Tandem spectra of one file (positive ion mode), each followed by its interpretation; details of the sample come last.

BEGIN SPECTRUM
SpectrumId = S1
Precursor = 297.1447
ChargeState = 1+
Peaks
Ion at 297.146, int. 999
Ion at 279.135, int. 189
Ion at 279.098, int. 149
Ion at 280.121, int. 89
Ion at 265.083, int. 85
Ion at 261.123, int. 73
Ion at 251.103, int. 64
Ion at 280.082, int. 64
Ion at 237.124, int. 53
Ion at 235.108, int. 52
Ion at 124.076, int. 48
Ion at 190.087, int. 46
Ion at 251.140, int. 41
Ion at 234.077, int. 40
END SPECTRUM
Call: Ion formula probably C14H21N2O5+. Retention 1.6 min.
Peak formulas, by exact mass: 124.076 C7H10NO+ | 190.087 C11H12NO2+ | 234.077 C12H12NO4+ (C2H9NO lost) | 235.108 C12H15N2O3+ (C2H6O2 lost) | 237.124 C12H17N2O3+ (C2H4O2 lost) | 251.103 C12H15N2O4+ (C2H6O lost) | 261.123 C14H17N2O3+ (2 H2O lost) | 279.135 C14H19N2O4+ (H2O lost) | 297.146 C14H21N2O5+ precursor

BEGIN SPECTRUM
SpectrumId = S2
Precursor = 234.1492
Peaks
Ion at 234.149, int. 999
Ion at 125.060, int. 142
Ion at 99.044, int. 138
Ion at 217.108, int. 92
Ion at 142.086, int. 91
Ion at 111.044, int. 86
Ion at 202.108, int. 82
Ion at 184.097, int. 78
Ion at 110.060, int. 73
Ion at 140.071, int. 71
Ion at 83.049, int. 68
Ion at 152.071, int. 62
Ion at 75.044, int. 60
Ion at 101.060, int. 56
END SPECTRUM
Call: Ion formula probably C14H20NO2+. A better scan would help confirm this. Retention 1.4 min.
Candidates for C14H19NO2 [M+H]+, with the chance of each: 0.17 Norpethidine, CCOC(=O)C1(c2ccccc2)CCNCC1 | 0.83 something else
Peak formulas, by exact mass: 75.044 C3H7O2+ | 83.049 C5H7O+ | 99.044 C5H7O2+ | 101.060 C5H9O2+ | 110.060 C6H8NO+ | 111.044 C6H7O2+ | 125.060 C7H9O2+ | 140.071 C7H10NO2+ (C7H10 lost) | 142.086 C7H12NO2+ (C7H8 lost) | 152.071 C8H10NO2+ (C6H10 lost) | 234.149 C14H20NO2+ precursor

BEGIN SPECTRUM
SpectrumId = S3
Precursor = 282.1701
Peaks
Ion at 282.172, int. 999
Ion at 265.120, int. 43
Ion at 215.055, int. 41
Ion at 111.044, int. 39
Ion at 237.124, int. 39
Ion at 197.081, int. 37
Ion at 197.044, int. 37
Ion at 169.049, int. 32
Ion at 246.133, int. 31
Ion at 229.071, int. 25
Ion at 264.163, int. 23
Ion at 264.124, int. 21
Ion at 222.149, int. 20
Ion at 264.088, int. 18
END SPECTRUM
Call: Ion formula probably C15H24NO4+. Retention 1.6 min.

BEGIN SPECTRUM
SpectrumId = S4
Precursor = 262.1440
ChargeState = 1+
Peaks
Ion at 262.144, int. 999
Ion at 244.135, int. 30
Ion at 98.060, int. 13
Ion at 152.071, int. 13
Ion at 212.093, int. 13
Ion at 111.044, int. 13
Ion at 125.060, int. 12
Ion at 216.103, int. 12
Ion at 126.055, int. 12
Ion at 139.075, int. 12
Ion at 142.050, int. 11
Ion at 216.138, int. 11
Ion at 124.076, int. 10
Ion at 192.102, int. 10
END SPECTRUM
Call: The ion is C15H20NO3+. Retention 1.5 min.
Candidates for C15H19NO3 [M+H]+, with the chance of each: 0.12 Ximoprofen, CC(C(=O)O)c1ccc(C2CCCC(=NO)C2)cc1 | 0.88 something else
Peak formulas, by exact mass: 98.060 C5H8NO+ | 111.044 C6H7O2+ | 124.076 C7H10NO+ | 125.060 C7H9O2+ | 126.055 C6H8NO2+ | 139.075 C8H11O2+ | 142.050 C6H8NO3+ | 152.071 C8H10NO2+ | 192.102 C11H14NO2+ (C4H6O lost) | 216.103 C13H14NO2+ (C2H6O lost) | 216.138 C14H18NO+ (CH2O2 lost) | 262.144 C15H20NO3+ precursor

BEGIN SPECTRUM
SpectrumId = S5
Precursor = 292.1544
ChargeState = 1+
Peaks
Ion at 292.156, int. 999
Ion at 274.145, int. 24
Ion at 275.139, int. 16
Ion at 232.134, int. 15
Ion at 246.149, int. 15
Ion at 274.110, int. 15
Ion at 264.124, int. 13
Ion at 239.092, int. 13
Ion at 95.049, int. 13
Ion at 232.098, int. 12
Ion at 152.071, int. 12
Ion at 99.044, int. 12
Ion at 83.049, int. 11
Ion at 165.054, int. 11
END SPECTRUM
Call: The ion is C16H22NO4+. Retention 1.6 min.
Peak formulas, by exact mass: 83.049 C5H7O+ | 95.049 C6H7O+ | 99.044 C5H7O2+ | 152.071 C8H10NO2+ | 232.098 C13H14NO3+ (C3H8O lost) | 232.134 C14H18NO2+ (C2H4O2 lost) | 246.149 C15H20NO2+ (CH2O2 lost) | 264.124 C14H18NO4+ (C2H4 lost) | 292.156 C16H22NO4+ precursor

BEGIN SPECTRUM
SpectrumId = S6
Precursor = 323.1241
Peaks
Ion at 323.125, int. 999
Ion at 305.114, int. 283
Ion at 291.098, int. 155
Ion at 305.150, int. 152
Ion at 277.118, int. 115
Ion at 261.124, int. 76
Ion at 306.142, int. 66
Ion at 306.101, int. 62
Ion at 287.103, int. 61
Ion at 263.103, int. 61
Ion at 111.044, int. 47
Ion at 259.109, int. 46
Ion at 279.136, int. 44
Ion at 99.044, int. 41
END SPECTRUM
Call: C15H19N2O6+; most likely C15H18N2O6 as [M+H]+. No structure assigned. Retention 1.3 min.
Peak formulas, by exact mass: 99.044 C5H7O2+ | 111.044 C6H7O2+ | 259.109 C14H15N2O3+ (CH2O2 + H2O lost) | 261.124 C14H17N2O3+ (CH2O3 lost) | 263.103 C13H15N2O4+ (C2H4O2 lost) | 277.118 C14H17N2O4+ (CH2O2 lost) | 287.103 C15H15N2O4+ (2 H2O lost) | 291.098 C14H15N2O5+ (CH4O lost) | 305.114 C15H17N2O5+ (H2O lost) | 323.125 C15H19N2O6+ precursor

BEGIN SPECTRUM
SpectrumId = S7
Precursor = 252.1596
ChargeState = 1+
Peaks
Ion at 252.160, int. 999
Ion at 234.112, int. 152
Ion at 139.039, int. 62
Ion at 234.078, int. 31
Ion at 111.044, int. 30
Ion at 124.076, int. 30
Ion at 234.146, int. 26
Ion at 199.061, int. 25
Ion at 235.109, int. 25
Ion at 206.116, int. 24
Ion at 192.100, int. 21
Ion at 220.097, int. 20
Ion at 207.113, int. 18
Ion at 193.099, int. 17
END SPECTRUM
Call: Ion formula probably C14H22NO3+. A better scan would help confirm this. Retention 1.5 min.

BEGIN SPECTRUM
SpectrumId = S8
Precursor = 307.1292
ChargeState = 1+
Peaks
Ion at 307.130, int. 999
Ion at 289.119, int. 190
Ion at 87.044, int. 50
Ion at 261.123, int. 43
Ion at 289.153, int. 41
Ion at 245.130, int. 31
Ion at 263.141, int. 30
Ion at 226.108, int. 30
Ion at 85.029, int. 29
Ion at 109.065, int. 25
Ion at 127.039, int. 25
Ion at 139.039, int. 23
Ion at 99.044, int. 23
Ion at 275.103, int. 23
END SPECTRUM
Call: The ion is C15H19N2O5+. A better scan would help confirm this. Retention 1.3 min.
Peak formulas, by exact mass: 85.029 C4H5O2+ | 87.044 C4H7O2+ | 99.044 C5H7O2+ | 109.065 C7H9O+ | 127.039 C6H7O3+ | 139.039 C7H7O3+ | 226.108 C11H16NO4+ (C4H3NO lost) | 245.130 C14H17N2O2+ (CH2O3 lost) | 261.123 C14H17N2O3+ (CH2O2 lost) | 275.103 C14H15N2O4+ (CH4O lost) | 289.119 C15H17N2O4+ (H2O lost) | 307.130 C15H19N2O5+ precursor

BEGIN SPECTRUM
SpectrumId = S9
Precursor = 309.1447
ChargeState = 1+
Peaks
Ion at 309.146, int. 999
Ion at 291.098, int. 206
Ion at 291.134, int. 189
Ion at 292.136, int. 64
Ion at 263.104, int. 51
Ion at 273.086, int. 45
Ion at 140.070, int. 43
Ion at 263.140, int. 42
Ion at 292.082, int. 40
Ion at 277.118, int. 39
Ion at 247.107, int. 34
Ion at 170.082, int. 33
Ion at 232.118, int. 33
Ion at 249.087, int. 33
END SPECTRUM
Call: The ion is C15H21N2O5+. Retention 1.5 min.
Peak formulas, by exact mass: 140.070 C7H10NO2+ | 170.082 C8H12NO3+ | 232.118 C10H18NO5+ (C5H3N lost) | 247.107 C13H15N2O3+ (C2H6O2 lost) | 249.087 C12H13N2O4+ (C3H8O lost) | 263.140 C14H19N2O3+ (CH2O2 lost) | 277.118 C14H17N2O4+ (CH4O lost) | 291.134 C15H19N2O4+ (H2O lost) | 309.146 C15H21N2O5+ precursor

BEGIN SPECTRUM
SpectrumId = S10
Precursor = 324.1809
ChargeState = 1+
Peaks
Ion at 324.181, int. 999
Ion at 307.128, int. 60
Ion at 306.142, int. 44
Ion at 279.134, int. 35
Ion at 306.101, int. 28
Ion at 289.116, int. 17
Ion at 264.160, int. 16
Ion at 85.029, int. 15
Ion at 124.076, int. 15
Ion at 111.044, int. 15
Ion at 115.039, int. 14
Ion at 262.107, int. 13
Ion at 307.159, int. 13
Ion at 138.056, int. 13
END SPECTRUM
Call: Ion formula probably C17H26NO5+. Retention 1.5 min.

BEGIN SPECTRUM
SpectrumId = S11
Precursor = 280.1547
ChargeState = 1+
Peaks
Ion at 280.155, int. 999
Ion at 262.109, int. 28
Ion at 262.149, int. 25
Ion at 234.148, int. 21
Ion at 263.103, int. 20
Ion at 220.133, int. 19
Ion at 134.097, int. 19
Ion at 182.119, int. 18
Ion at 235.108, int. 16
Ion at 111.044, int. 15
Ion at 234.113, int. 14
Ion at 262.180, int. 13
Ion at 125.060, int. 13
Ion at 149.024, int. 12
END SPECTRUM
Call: Ion formula probably C15H22NO4+. Retention 1.7 min.
Peak formulas, by exact mass: 111.044 C6H7O2+ | 125.060 C7H9O2+ | 134.097 C9H12N+ | 149.024 C8H5O3+ | 182.119 C10H16NO2+ (C5H6O2 lost) | 220.133 C13H18NO2+ (C2H4O2 lost) | 234.113 C13H16NO3+ (C2H6O lost) | 234.148 C14H20NO2+ (CH2O2 lost) | 280.155 C15H22NO4+ precursor

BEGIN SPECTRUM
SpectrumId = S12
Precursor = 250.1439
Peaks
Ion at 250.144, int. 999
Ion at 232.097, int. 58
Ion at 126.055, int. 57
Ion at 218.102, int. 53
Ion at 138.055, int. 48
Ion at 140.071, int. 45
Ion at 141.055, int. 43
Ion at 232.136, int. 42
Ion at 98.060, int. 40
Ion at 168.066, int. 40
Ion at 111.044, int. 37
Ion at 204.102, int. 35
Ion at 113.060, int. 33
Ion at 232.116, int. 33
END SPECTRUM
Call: The ion is C14H20NO3+. Retention 1.4 min.
Peak formulas, by exact mass: 98.060 C5H8NO+ | 111.044 C6H7O2+ | 113.060 C6H9O2+ | 126.055 C6H8NO2+ | 138.055 C7H8NO2+ | 140.071 C7H10NO2+ | 141.055 C7H9O3+ | 168.066 C8H10NO3+ (C6H10 lost) | 204.102 C12H14NO2+ (C2H6O lost) | 250.144 C14H20NO3+ precursor

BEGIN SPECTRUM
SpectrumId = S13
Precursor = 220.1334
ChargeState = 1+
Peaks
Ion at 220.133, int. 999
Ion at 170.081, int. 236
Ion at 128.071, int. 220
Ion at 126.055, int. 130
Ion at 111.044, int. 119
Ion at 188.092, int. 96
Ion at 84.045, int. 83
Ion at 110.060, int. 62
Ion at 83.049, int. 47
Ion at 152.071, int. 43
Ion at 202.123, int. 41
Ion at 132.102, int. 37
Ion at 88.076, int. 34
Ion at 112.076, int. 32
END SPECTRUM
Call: C13H18NO2+; most likely C13H17NO2 as [M+H]+. No structure assigned. Retention 1.3 min.
Peak formulas, by exact mass: 83.049 C5H7O+ | 84.045 C4H6NO+ | 88.076 C4H10NO+ | 110.060 C6H8NO+ | 111.044 C6H7O2+ | 112.076 C6H10NO+ | 126.055 C6H8NO2+ (C7H10 lost) | 128.071 C6H10NO2+ (C7H8 lost) | 132.102 C6H14NO2+ (C7H4 lost) | 152.071 C8H10NO2+ (C5H8 lost) | 202.123 C13H16NO+ (H2O lost) | 220.133 C13H18NO2+ precursor

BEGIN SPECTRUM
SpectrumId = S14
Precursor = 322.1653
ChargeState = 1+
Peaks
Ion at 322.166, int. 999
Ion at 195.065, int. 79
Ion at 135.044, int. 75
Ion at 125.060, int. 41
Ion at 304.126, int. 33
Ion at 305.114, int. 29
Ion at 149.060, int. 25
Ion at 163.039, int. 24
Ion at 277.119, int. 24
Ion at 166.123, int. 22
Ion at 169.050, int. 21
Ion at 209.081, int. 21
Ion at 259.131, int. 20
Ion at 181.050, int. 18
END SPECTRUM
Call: Ion formula probably C17H24NO5+. Retention 1.2 min.
Peak formulas, by exact mass: 125.060 C7H9O2+ | 135.044 C8H7O2+ | 149.060 C9H9O2+ | 163.039 C9H7O3+ | 166.123 C10H16NO+ | 169.050 C8H9O4+ | 181.050 C9H9O4+ | 195.065 C10H11O4+ | 209.081 C11H13O4+ | 322.166 C17H24NO5+ precursor

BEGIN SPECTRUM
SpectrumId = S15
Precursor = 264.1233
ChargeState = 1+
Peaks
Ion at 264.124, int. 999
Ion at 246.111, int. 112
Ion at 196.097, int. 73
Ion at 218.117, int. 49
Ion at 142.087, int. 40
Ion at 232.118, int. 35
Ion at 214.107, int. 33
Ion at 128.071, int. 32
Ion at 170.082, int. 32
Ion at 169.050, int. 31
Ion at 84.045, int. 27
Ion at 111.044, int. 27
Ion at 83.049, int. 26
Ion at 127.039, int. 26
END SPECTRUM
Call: The ion is C14H18NO4+. Retention 1.5 min.
Peak formulas, by exact mass: 83.049 C5H7O+ | 84.045 C4H6NO+ | 111.044 C6H7O2+ | 127.039 C6H7O3+ | 128.071 C6H10NO2+ | 142.087 C7H12NO2+ | 169.050 C8H9O4+ (C6H9N lost) | 170.082 C8H12NO3+ (C6H6O lost) | 196.097 C10H14NO3+ (C4H4O lost) | 214.107 C10H16NO4+ (C4H2 lost) | 218.117 C13H16NO2+ (CH2O2 lost) | 264.124 C14H18NO4+ precursor

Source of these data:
Source given for the study: Ocean Environmental Samples
MS platform: Q Exactive
Method: Q Exactive
Project: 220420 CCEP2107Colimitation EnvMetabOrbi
